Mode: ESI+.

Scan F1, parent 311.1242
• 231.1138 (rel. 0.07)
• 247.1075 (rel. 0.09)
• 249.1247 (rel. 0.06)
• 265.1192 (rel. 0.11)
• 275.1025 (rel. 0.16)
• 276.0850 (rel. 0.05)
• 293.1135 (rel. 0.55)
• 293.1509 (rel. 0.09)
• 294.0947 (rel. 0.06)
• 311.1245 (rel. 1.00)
Likely formula C14H18N2O6 ([M+H]+, ion C14H19N2O6+). Confidence 0.85. Observed at 65 s.
Annotated peaks: 231.1138 C13H15N2O2+ loss of CH4O4; 247.1075 C13H15N2O3+ loss of CH2O2 + H2O; 265.1192 C13H17N2O4+ loss of CH2O2; 275.1025 C14H15N2O4+ loss of 2 H2O; 293.1135 C14H17N2O5+ loss of H2O; 311.1245 precursor

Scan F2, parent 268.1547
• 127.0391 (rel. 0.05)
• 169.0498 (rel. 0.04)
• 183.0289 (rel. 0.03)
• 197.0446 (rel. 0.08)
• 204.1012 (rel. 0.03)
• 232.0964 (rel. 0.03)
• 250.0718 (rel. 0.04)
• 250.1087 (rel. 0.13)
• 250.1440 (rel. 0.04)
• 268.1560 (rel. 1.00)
Best ion formula, uncertain: C14H22NO4+. Observed at 64 s.

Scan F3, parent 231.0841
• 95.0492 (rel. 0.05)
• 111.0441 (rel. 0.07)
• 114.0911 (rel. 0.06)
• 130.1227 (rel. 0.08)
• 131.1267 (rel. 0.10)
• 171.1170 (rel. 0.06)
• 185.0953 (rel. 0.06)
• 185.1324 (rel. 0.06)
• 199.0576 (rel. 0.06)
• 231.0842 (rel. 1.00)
Best ion formula, uncertain: C8H16NaO6+. A better scan would help confirm this. Confidence 0.89. Observed at 53 s.
Annotated peaks: 95.0492 C6H7O+ loss of C2H9NaO5; 111.0441 C6H7O2+ loss of C2H9NaO4; 199.0576 C7H12NaO5+ loss of CH4O; 231.0842 precursor

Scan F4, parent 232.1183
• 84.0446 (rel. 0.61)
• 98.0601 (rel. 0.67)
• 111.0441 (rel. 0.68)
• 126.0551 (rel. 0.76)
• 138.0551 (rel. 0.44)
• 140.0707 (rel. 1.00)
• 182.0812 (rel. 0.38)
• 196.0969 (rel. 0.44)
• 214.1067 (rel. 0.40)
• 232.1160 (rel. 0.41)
Composition C10H18NO5+; not identified further. A better scan would help confirm this. Confidence 0.98. Observed at 62 s.
Annotated peaks: 84.0446 C4H6NO+ loss of C6H12O4; 98.0601 C5H8NO+ loss of C5H10O4; 111.0441 C6H7O2+ loss of C4H11NO3; 126.0551 C6H8NO2+ loss of C4H10O3; 138.0551 C7H8NO2+ loss of C3H10O3; 140.0707 C7H10NO2+ loss of C3H8O3; 182.0812 C9H12NO3+ loss of CH6O2; 196.0969 C10H14NO3+ loss of 2 H2O; 214.1067 C10H16NO4+ loss of H2O; 232.1160 precursor

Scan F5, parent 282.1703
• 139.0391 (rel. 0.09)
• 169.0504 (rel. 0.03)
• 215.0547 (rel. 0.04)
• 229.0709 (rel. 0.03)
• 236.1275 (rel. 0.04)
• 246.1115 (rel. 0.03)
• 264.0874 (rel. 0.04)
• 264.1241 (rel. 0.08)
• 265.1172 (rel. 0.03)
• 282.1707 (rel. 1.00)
Best ion formula, uncertain: C15H24NO4+. Confidence 0.67. Observed at 64 s.
Annotated peaks: 139.0391 C7H7O3+ loss of C8H17NO; 169.0504 C8H9O4+ loss of C7H15N; 236.1275 C13H18NO3+ loss of C2H6O; 282.1707 precursor

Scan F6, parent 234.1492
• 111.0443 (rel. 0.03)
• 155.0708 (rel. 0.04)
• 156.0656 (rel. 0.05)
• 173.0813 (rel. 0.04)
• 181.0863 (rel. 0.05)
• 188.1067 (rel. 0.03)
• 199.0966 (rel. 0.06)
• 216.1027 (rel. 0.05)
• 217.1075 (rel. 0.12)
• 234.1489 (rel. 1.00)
Best ion formula, uncertain: C14H20NO2+. A better scan would help confirm this. Observed at 52 s.

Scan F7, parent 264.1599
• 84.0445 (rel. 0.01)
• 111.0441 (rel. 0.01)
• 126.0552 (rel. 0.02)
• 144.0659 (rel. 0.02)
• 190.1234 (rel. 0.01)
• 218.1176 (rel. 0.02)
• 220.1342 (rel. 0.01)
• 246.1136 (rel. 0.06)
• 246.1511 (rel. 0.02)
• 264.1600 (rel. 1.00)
Composition C15H22NO3+; not identified further. Confidence 0.94. Observed at 51 s.
Annotated peaks: 84.0445 C4H6NO+ loss of C11H16O2; 111.0441 C6H7O2+ loss of C9H15NO; 126.0552 C6H8NO2+ loss of C9H14O; 144.0659 C6H10NO3+ loss of C9H12; 190.1234 C12H16NO+ loss of C3H6O2; 218.1176 C13H16NO2+ loss of C2H6O; 220.1342 C13H18NO2+ loss of C2H4O; 264.1600 precursor

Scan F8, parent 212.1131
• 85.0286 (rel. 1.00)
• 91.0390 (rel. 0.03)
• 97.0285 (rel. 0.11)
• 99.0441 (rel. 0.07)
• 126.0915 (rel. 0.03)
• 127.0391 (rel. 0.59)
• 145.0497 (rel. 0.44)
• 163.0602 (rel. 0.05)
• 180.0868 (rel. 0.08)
Tentatively Methyl beta-galactoside, COC1OC(CO)C(O)C(O)C1O or a related isomer (C7H14O6, [M+NH4]+). Confidence 0.50. Observed at 53 s.
Annotated peaks: 85.0286 C4H5O2+ loss of C3H13NO4; 97.0285 C5H5O2+ loss of C2H13NO4; 99.0441 C5H7O2+ loss of C2H11NO4; 127.0391 C6H7O3+ loss of CH11NO3; 145.0497 C6H9O4+ loss of CH9NO2; 163.0602 C6H11O5+ loss of CH7NO; 180.0868 C6H14NO5+ loss of CH4O
Candidates for C7H14O6 [M+NH4]+, with the chance of each: 50% Methyl beta-galactoside, COC1OC(CO)C(O)C(O)C1O; 11% 1-(5-hydroxy-4-methoxy-1,3-dioxan-2-yl)ethane-1,2-diol, COC1OC(C(O)CO)OCC1O; 39% not listed

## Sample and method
Source given for the study: environmental samples
Acquired on: Q Exactive
Study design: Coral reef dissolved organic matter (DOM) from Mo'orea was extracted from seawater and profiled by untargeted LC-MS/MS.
Setting: coral reef, Mo'orea
Method: Q Exactive LC-MS/MS, PPL extract
Material: seawater DOM (PPL extract)
Study: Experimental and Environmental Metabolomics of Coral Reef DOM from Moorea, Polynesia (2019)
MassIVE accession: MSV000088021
